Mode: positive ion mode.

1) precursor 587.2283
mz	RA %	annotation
455.2227	22
481.2022	16	C32H25N4O+
482.2097	34
483.2174	74
484.2238	39
500.2193	16
511.2121	100	C33H27N4O2+ loss of C2H4O3
512.2190	18
527.2072	54	C33H27N4O3+ loss of C2H4O2
543.2380	46	C34H31N4O3+ loss of CO2
Call: Ion formula probably C35H31N4O5+. A better scan would help confirm this. Observed at 1281 s.
Ranked candidates for C35H30N4O5 [M+H]+: C=CC1=C(C)c2cc3[nH]c(c(C=CC(=O)O)c3C)c3c4nc(cc5[nH]c(cc1n2)c(C)c5C=C)C(C)=C4C(=O)C3C(=O)OC, p=0.27 | not listed, p=0.73

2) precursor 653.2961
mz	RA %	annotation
465.2278	31
466.2310	53
467.2324	29	C30H31N2O3+
481.2529	33
504.2470	47
536.2725	27
537.2756	31	C34H37N2O4+
579.2623	49	C36H37NO6+•
580.2806	100	C35H38N3O5+ loss of C2H3NO2
581.2838	85
Call: Ion C37H41N4O7+, likely [M+H]+ of C37H40N4O7; structure open. A better scan would help confirm this. Observed at 1324 s.

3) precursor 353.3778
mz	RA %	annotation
69.0697	58	C5H9+
71.0850	29	C5H11+
83.0852	85	C6H11+
85.1007	41	C6H13+
86.1084	14
97.1008	100	C7H13+
111.1161	40	C8H15+
121.9130	16
172.9129	15
314.7523	14
Call: Tentatively the lipid FOH 24:1 (C24H48O, [M+H]+). A better scan would help confirm this. Observed at 1344 s.

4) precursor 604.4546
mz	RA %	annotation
348.2509	100	C19H35NNaO3+
349.2542	20
366.2606	4
Call: Ion C34H63NNaO6+, likely [M+Na]+ of C34H63NO6; structure open. Observed at 1393 s.

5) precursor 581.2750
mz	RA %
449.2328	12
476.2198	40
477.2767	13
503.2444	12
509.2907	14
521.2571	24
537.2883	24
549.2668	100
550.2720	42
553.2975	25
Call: Ion formula probably C34H37N4O5+. A better scan would help confirm this. Observed at 1284 s.

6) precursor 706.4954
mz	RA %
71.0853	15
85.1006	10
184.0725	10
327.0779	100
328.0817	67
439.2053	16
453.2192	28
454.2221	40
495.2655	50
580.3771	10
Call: Fragments with one fitting formula: 85.1006 C6H13+, 71.0853 C5H11+. No confident formula. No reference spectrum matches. Observed at 1381 s.

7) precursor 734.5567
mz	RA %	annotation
81.0696	14	C6H9+
95.0853	15	C7H11+
144.1019	15	C7H14NO2+
236.1497	100	C10H22NO5+
257.2267	26	C19H29+
274.2539	23
280.2636	19	C18H34NO+
472.3639	49	C26H50NO6+
498.3931	21	C32H52NO3+
554.5062	13	C38H66O2+•
Call: Probably HexCer 37:4;O3, C43H77NO9, as [M+H-H2O]+. A better scan would help confirm this. Observed at 1359 s.

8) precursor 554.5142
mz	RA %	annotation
81.0706	8	C6H9+
95.0859	9	C7H11+
238.2539	28
250.2528	100	C17H32N+
262.2526	17	C18H32N+
264.2711	8
268.2650	11
292.2993	41	C20H38N+
310.3107	41	C20H40NO+
536.5234	12
Call: Probably Cer 34:1;O3, C34H67NO4, as [M+H]+. Observed at 1404 s.

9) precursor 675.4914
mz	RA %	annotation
115.0193	7
128.0316	37	C3H7NNaO3+
135.1171	7	C10H15+
348.2512	48	C19H35NNaO3+
417.2735	29
435.2825	100	C22H40N2NaO5+
492.4308	7
505.6838	7
542.4680	10
588.4799	72
Call: [M+Na]+ of C37H68N2O7; a weak lead is CC(C)CCCCCCCC=CCCC(=O)OC(CCCCCCCCCCCC(C)C)CC(=O)NCC(=O)NC(CO)C(=O)O or something close to it. Class: Carboxylic acids and derivatives. Observed at 1382 s.
Ranked candidates for C37H68N2O7 [M+Na]+: CC(C)CCCCCCCC=CCCC(=O)OC(CCCCCCCCCCCC(C)C)CC(=O)NCC(=O)NC(CO)C(=O)O, p=0.40 | CCCCCC=CCCCCCCCC(=O)OC(CCCCCCCC)CCCCCCCC(=O)NCC(=O)NC(CO)C(=O)O, p=0.15 | not listed, p=0.45

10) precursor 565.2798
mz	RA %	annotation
449.2353	12	C31H31NO2+•
460.2258	26	C32H30NO2+
461.2328	45	C30H29N4O+
462.2378	14
533.2543	89	C33H33N4O3+ loss of CH4O
534.2574	32
537.2873	28	C33H37N4O3+ loss of CO
547.2036	10
547.2874	100
548.2899	41
Call: Ion formula probably C34H37N4O4+. Observed at 1286 s.
Ranked candidates for C34H36N4O4 [M+H]+: C=Cc1c2[nH]c(c1C)C=C1NC(=C3c4[nH]c(c(C)c4C(=O)C3C(=O)OC)C=c3[nH]c(c(C=O)c3CC)=C2)C(CC)C1C, p=0.19 | C=Cc1c2[nH]c(c1C)C=C1NC(=C3c4[nH]c(c(C)c4C(=O)C3C=O)C=c3[nH]c(c(C)c3CC)=C2)C(CCC(=O)O)C1C, p=0.11 | C=Cc1c2[nH]c(c1C)C=C1NC(=C3c4[nH]c(c(C)c4C(=O)C3C(=O)OC)C=c3[nH]c(c(C)c3C)=C2)C(CCC=O)C1C, p=0.06 | not listed, p=0.64

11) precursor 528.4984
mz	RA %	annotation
81.0697	18	C6H9+
95.0854	29	C7H11+
109.1010	21	C8H13+
238.2530	91	C16H32N+
252.2686	96	C17H34N+
256.2635	100	C16H34NO+
270.2792	94	C17H36NO+
284.2943	17	C18H38NO+
492.4770	24	C32H62NO2+ loss of 2 H2O
510.4880	60	C32H64NO3+ loss of H2O
Call: Ion C32H66NO4+, likely [M+H]+ of C32H65NO4; structure open. Class: Sphingolipids. Observed at 1385 s.

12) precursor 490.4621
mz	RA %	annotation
94.0649	7	C6H8N+
228.2322	4
250.2529	8	C17H32N+
262.2529	100	C18H32N+
263.2563	18
280.2635	16	C18H34NO+
Call: Tentatively the lipid Cer 32:2;O2 (C32H61NO3, [M+H-H2O]+). Observed at 1389 s.

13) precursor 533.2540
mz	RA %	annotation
460.2243	5
461.2318	7	C30H29N4O+ loss of C3H4O2
500.2211	7
505.2621	9
515.1493	6
515.1827	8
515.2446	100	C33H31N4O2+ loss of H2O
516.2477	47
517.2508	8
533.2549	37	precursor
Call: Ion formula probably C33H33N4O3+. Observed at 1277 s.

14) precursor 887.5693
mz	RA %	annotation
475.2130	14	C30H27N4O2+
503.2504	10
531.2416	10
549.1807	8
549.2494	100	C33H33N4O4+
567.2618	7
591.2636	8
608.2849	22
609.1934	8
609.2926	61
Call: Ion formula probably C55H75N4O6+. Observed at 1421 s.
Ranked candidates for C55H74N4O6 [M+H]+: Bacteriochlorophyll B, CC=C1c2cc3[nH]c4c(c3C)C(=O)C(C(=O)OC)c4c3nc(cc4[nH]c(cc(n2)C1C)c(C(C)=O)c4C)C(C)C3CCC(=O)OCC=C(C)CCCC(C)CCCC(C)CCCC(C)C, p=0.43 | C=Cc1c(C)c2cc3nc(c4c5[nH]c(cc6nc(cc1[nH]2)C1(C)OC61CC)c(C)c5C(=O)C4C(=O)OC)C(CCC(=O)OCC=C(C)CCCC(C)CCCC(C)CCCC(C)C)C3C, p=0.03 | not listed, p=0.54

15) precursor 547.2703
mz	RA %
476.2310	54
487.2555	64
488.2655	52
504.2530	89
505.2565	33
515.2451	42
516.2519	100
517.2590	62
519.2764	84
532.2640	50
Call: Ion formula probably C34H35N4O3+. Observed at 1331 s.

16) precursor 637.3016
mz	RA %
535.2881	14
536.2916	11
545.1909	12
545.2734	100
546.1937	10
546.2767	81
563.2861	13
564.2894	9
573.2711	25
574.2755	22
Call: Composition C37H41N4O6+; not identified further. A better scan would help confirm this. Observed at 1318 s.

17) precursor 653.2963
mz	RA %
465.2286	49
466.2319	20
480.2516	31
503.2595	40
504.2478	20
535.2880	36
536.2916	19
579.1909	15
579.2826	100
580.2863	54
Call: Ion formula probably C37H41N4O7+. A better scan would help confirm this. Observed at 1326 s.

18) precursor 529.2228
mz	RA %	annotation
441.2071	11	C30H25N4+ loss of C3H4O3
442.2143	18	C30H26N4+•
456.2307	100	C31H28N4+•
457.2361	57
458.2446	15
483.2185	9	C32H27N4O+ loss of CH2O2
485.2343	10	C32H29N4O+ loss of CO2
486.2479	12
501.2280	15	C32H29N4O2+ loss of CO
514.2407	10
Call: [M+H]+ of C33H28N4O3; a weak lead is Cc1cc(C)c(-c2c3nc(cc4nc(cc5[nH]c(c6c7[nH]c2cc7C(=O)OC6=O)CC5(C)C)C=C4)C=C3)c(C)c1 or something close to it. Observed at 1318 s.
Ranked candidates for C33H28N4O3 [M+H]+: Cc1cc(C)c(-c2c3nc(cc4nc(cc5[nH]c(c6c7[nH]c2cc7C(=O)OC6=O)CC5(C)C)C=C4)C=C3)c(C)c1, p=0.30 | C=CC1=C(C)C2=NC1=CC1=NC(=CC3=NC4=C(C(=O)OC(=O)C4=C3C)C3=NC(=C2)C(C)=C3C=CC)C(CC)=C1C (in silico), p=0.03 | not listed, p=0.67

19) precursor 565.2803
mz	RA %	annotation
266.2844	5
278.2836	21
279.2870	6
461.2348	5
515.2431	8	C33H31N4O2+ loss of CH6O2
536.2559	6
537.2871	9	C33H37N4O3+ loss of CO
547.2700	23	C34H35N4O3+ loss of H2O
550.2568	5	C33H34N4O4+•
565.2805	100	precursor
Call: Ion formula probably C34H37N4O4+. Observed at 1302 s.

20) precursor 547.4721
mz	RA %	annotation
69.0698	58	C5H9+
81.0697	100	C6H9+
83.0854	64	C6H11+
93.0697	49	C7H9+
95.0854	97	C7H11+
97.1011	59	C7H13+
107.0853	43	C8H11+
109.1010	40	C8H13+
121.1011	87	C9H13+
135.1168	83	C10H15+
Call: Ion formula probably C35H63O4+. Observed at 1410 s.

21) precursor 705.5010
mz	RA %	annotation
57.0696	3
71.0853	13	C5H11+
85.1009	10	C6H13+
327.0440	3
327.0779	100	C18H16O4P+
328.0810	8
453.2186	41	C27H34O4P+
454.2226	6
579.3807	7
Call: Ion formula probably C45H70O4P+. Class: Organic phosphoric acids and derivatives. Observed at 1408 s.
Ranked candidates for C45H69O4P [M+H]+: tris(2-nonylphenyl) phosphate, CCCCCCCCCc1ccccc1OP(=O)(Oc1ccccc1CCCCCCCCC)Oc1ccccc1CCCCCCCCC, p=0.09 | tris[2-(7-methyloctyl)phenyl] phosphate, CC(C)CCCCCCc1ccccc1OP(=O)(Oc1ccccc1CCCCCCC(C)C)Oc1ccccc1CCCCCCC(C)C, p=0.07 | tris(4-nonylphenyl) phosphate, CCCCCCCCCc1ccc(OP(=O)(Oc2ccc(CCCCCCCCC)cc2)Oc2ccc(CCCCCCCCC)cc2)cc1, p=0.07 | CCCCCCC(C)(C)c1ccc(OP(=O)(Oc2ccc(C(C)(C)CCCCCC)cc2)Oc2ccc(C(C)(C)CCCCCC)cc2)cc1 (in silico), p=0.04 | not listed, p=0.73

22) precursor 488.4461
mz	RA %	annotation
94.0650	6	C6H8N+
250.2531	9	C17H32N+
262.2531	100	C18H32N+
263.2565	18
280.2637	13	C18H34NO+
Call: Probably Cer 32:3;O2, C32H59NO3, as [M+H-H2O]+. Observed at 1373 s.

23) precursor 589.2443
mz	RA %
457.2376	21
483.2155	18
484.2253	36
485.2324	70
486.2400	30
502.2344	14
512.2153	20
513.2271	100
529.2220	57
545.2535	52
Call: Losses from the precursor: CO2 to 545.2535, C2H4O2 to 529.2220. No confident formula. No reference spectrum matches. Observed at 1279 s.

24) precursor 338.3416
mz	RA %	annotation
69.0698	54	C5H9+
83.0854	89	C6H11+
95.0854	58	C7H11+
97.1011	100	C7H13+
111.1168	58	C8H15+
114.0913	57	C6H12NO+
121.1012	46	C9H13+
135.1169	56	C10H15+
149.1326	47	C11H17+
338.3421	65	precursor
Call: Tentatively the lipid FA 22:1 amide (C22H43NO, [M+H]+). Observed at 1328 s.

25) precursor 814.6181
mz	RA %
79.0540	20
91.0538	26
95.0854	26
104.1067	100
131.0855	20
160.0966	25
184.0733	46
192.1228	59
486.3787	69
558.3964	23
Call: Fragments with one fitting formula: 160.0966 C7H14NO3+, 131.0855 C10H11+, 104.1067 C5H14NO+, 95.0854 C7H11+, 91.0538 C7H7+, 79.0540 C6H7+. Often a marker: 104.1067 (choline), 91.0538 (benzyl or tropylium); isomers are possible. No confident formula. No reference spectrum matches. Observed at 1260 s.

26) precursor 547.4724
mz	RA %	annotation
67.0539	39	C5H7+
69.0697	62	C5H9+
81.0697	79	C6H9+
83.0853	57	C6H11+
93.0696	37	C7H9+
95.0854	100	C7H11+
97.1010	57	C7H13+
109.1009	46	C8H13+
121.1011	82	C9H13+
135.1169	68	C10H15+
Call: Ion formula probably C35H63O4+. Observed at 1400 s.

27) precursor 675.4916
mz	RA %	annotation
128.0318	38	C3H7NNaO3+
348.2507	38	C19H35NNaO3+
373.2818	9	C21H38N2NaO2+
417.2723	19	C22H38N2NaO4+
435.2834	100	C22H40N2NaO5+
436.2848	9
542.4692	6
588.3859	9	C32H55NNaO7+ loss of C5H13N
588.4810	63	C33H66NO7+ loss of C4H2NNa
657.5076	8
Call: Ion C37H68N2NaO7+, likely [M+Na]+ of C37H68N2O7; structure open. Class: Carboxylic acids and derivatives. Observed at 1380 s.
Ranked candidates for C37H68N2O7 [M+Na]+: CC(C)CCCCCCCC=CCCC(=O)OC(CCCCCCCCCCCC(C)C)CC(=O)NCC(=O)NC(CO)C(=O)O, p=0.45 | CCCCCC=CCCCCCCCC(=O)OC(CCCCCCCC)CCCCCCCC(=O)NCC(=O)NC(CO)C(=O)O, p=0.10 | CCCCCC=CCCCCCCCC(=O)OC(CCCCCCC)CCCCCCCCC(=O)NCC(=O)NC(CO)C(=O)O (in silico), p=0.03 | not listed, p=0.42

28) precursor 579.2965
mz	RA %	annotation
157.1012	8	C12H13+
327.0787	24
421.2461	14
422.2483	21	C30H32NO+
477.2384	11
504.2620	8
508.2927	11
547.2847	10
564.2020	8
564.2734	100	C34H36N4O4+•
Call: Ion C35H39N4O4+, likely [M+H]+ of C35H38N4O4; structure open. Class: Tetrapyrroles and derivatives. A better scan would help confirm this. Observed at 1353 s.
Ranked candidates for C35H38N4O4 [M+H]+: CCC1=C(C)C2=NC1=CC1=C(C)C3=C(O)CC(=C4NC(=C(C)C5=NC(=C2)C(C(C)=O)=C5C)C(C)C4CCC(=O)OC)C3=N1, p=0.10 | CCC(O)=C1C2=NC(=C1C)C=C1NC(=C3CC(=O)C4=C(C)C(=CC5=NC(=C2)C(C)=C5CC)N=C34)C(CCC(=O)OC)C1C, p=0.04 | not listed, p=0.86

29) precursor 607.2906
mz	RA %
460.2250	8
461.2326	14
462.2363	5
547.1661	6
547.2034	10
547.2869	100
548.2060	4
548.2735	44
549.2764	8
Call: Ion C36H39N4O5+, likely [M+H]+ of C36H38N4O5; structure open. Observed at 1321 s.

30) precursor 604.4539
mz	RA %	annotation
279.1931	6	C15H28NaO3+
348.2511	100	C19H35NNaO3+
349.2544	17
366.2617	5	C19H37NNaO4+
Call: Ion C34H63NNaO6+, likely [M+Na]+ of C34H63NO6; structure open. Observed at 1383 s.

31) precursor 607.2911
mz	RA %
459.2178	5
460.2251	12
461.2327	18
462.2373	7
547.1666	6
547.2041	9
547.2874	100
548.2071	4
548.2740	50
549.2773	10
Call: Ion C36H39N4O5+, likely [M+H]+ of C36H38N4O5; structure open. Observed at 1312 s.

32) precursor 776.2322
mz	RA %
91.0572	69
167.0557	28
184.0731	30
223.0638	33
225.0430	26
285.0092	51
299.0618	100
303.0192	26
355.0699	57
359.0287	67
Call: Likely siloxane background ion. Observed at 1372 s.

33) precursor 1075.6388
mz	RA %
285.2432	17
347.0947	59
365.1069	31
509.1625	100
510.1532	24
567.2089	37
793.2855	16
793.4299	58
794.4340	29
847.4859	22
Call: No confident formula. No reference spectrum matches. Observed at 1352 s.

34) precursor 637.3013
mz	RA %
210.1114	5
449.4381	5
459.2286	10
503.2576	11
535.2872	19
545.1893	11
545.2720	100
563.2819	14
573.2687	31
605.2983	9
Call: Composition C37H41N4O6+; not identified further. A better scan would help confirm this. Observed at 1317 s.

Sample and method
Source given for the study: environmental samples
MS platform: Q Exactive
Preparation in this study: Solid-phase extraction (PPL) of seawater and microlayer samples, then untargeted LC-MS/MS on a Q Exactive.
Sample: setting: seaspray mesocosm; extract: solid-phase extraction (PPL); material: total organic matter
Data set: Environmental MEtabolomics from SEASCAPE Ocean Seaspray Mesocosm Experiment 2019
